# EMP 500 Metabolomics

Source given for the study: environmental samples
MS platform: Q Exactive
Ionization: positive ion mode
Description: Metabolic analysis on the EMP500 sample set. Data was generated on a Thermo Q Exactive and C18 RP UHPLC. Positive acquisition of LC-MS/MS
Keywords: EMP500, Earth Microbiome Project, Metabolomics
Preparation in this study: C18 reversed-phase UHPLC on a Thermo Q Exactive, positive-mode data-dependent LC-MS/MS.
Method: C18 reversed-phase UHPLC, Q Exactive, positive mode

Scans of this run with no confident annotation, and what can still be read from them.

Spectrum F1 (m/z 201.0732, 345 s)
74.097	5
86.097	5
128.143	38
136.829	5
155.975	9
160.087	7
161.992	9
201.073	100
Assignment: Likely inorganic or metal-containing ion. A better scan would help confirm this.

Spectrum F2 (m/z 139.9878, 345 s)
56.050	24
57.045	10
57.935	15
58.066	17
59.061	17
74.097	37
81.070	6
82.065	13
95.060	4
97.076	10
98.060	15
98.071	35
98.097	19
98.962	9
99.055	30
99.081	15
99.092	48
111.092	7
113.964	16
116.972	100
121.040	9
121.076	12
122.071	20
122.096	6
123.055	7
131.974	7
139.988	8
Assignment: Likely nickel adduct ion: NiC4H6N2+.

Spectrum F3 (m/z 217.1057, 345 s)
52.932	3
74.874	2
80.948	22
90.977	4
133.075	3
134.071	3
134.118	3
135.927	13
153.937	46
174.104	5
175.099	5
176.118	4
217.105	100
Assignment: Likely inorganic or metal-containing ion.
